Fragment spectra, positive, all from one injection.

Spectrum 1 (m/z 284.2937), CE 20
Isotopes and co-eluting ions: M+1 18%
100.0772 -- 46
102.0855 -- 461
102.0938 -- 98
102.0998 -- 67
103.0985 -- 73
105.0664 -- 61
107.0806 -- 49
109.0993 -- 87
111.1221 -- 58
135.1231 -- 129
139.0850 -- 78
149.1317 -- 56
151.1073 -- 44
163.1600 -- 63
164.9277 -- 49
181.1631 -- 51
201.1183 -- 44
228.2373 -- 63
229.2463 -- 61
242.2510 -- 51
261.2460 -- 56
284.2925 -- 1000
Unknown. It comes off at 2.9 min.

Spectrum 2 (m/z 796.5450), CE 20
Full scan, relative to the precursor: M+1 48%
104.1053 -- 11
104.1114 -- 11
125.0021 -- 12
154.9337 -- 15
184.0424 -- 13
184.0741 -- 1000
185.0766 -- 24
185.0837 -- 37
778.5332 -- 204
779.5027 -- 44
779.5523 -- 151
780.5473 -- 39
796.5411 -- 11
Probably PC 36:5;O, C44H78NO9P, as [M+H]+. It comes off at 3.0 min.
Peak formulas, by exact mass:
- 184.0741 C5H15NO4P+
- 778.5332 C44H77NO8P+ loss of H2O
- 796.5411 C44H79NO9P+ precursor

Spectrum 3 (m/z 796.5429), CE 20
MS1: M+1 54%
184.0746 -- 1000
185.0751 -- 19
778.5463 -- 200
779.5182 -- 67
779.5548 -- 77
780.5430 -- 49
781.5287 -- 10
Probably PC 36:5;O, C44H78NO9P, as [M+H]+. This scan alone may not settle the call. It comes off at 3.0 min.
Peak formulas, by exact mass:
- 184.0746 C12H10NO+
- 779.5182 C44H76O9P+ loss of NH3

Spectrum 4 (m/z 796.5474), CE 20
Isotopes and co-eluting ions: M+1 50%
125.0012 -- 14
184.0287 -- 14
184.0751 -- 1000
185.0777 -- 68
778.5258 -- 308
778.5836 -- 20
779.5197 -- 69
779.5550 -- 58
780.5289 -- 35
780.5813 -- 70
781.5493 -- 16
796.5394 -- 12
Probably PC 36:5;O, C44H78NO9P, as [M+H]+. This scan alone may not settle the call. It comes off at 3.0 min.
Peak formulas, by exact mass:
- 184.0751 C12H10NO+
- 779.5197 C44H76O9P+ loss of NH3
- 796.5394 C44H79NO9P+ precursor

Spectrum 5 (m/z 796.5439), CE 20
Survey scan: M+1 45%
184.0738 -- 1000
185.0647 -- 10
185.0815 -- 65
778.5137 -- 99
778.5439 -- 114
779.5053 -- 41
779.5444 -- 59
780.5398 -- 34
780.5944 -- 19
Probably PC 36:5;O, C44H78NO9P, as [M+H]+. It comes off at 3.0 min.
Peak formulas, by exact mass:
- 184.0738 C5H15NO4P+
- 185.0815 C9H13O4+

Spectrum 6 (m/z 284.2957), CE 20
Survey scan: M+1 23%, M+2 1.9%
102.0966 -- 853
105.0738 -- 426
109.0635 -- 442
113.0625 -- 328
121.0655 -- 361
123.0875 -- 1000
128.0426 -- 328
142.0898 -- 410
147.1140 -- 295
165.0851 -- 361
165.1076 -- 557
Tentative composition C18H38NO+. This scan alone may not settle the call. Some main peaks are unassigned, so the spectrum may be mixed. It comes off at 3.0 min.

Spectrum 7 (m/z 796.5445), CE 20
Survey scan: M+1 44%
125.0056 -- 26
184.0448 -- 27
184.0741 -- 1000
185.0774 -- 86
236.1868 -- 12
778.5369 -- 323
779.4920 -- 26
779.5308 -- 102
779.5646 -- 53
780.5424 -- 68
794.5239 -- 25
Probably PC 36:5;O, C44H78NO9P, as [M+H]+. It comes off at 3.0 min.
Peak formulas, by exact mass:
- 184.0741 C5H15NO4P+
- 778.5369 C44H77NO8P+ loss of H2O

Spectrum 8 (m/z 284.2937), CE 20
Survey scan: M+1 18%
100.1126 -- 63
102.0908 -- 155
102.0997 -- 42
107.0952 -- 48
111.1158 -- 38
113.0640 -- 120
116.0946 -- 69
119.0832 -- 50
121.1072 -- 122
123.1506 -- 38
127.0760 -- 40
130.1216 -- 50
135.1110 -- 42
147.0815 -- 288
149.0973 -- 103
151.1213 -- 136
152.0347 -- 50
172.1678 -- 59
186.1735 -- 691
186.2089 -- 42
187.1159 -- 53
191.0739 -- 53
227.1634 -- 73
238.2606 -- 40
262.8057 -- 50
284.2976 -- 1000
By mass alone: 111.1158 C8H15+, 100.1126 C6H14N+. It comes off at 2.9 min.

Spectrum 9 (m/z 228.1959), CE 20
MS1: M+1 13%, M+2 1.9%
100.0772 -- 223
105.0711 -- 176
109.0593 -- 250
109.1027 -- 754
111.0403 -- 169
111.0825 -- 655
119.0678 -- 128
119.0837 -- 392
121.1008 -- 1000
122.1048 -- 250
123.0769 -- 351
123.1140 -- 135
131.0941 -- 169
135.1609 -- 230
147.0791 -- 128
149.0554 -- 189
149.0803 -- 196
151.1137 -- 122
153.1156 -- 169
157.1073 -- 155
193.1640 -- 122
Tentative composition C13H26NO2+. Some main peaks are unassigned, so the spectrum may be mixed. It comes off at 2.8 min.

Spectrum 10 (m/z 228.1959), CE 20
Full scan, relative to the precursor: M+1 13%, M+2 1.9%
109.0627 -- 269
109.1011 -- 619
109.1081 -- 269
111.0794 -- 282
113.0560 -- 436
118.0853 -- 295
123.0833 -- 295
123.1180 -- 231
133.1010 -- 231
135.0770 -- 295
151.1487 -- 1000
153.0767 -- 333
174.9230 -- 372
Tentative composition C13H26NO2+. It comes off at 2.8 min.

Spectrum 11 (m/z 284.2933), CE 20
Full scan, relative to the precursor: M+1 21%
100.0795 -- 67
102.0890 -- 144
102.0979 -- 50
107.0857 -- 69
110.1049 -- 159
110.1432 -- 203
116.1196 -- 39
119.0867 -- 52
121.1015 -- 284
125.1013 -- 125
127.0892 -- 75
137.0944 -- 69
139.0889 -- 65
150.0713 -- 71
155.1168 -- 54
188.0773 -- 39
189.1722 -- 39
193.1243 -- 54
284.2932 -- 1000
Tentative composition C18H38NO+. This scan alone may not settle the call. It comes off at 2.9 min.

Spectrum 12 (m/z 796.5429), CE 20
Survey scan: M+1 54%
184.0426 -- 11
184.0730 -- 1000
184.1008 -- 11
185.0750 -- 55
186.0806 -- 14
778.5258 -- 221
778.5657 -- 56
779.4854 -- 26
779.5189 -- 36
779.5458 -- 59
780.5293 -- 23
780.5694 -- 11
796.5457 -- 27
Probably PC 36:5;O, C44H78NO9P, as [M+H]+. It comes off at 3.0 min.
Peak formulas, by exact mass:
- 184.0730 C5H15NO4P+
- 796.5457 C44H79NO9P+ precursor

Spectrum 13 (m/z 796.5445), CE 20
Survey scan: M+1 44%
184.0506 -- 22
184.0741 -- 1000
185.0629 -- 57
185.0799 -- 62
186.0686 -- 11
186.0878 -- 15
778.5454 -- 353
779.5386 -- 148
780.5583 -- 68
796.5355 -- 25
Probably PC 36:5;O, C44H78NO9P, as [M+H]+. This scan alone may not settle the call. It comes off at 3.0 min.
Peak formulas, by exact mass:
- 184.0741 C5H15NO4P+

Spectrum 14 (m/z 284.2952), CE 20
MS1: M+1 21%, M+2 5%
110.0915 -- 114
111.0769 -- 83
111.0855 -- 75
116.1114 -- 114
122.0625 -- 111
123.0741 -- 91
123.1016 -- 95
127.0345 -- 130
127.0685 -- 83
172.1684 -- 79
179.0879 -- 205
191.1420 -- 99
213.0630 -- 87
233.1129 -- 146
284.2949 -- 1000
Tentative composition C18H38NO+. This scan alone may not settle the call. It comes off at 2.9 min.

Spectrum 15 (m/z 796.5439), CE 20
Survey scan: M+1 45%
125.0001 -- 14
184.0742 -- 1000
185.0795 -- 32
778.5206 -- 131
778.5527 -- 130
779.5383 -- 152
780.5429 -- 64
Probably PC 36:5;O, C44H78NO9P, as [M+H]+. This scan alone may not settle the call. It comes off at 3.0 min.
Peak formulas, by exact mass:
- 184.0742 C5H15NO4P+

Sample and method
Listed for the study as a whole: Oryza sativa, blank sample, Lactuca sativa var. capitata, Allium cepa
Instrument: Waters Xevo G2 Q-Tof
Run details: biomaterial provider: National BioResource Project; tissue: seed; organism: Glycine max
Study: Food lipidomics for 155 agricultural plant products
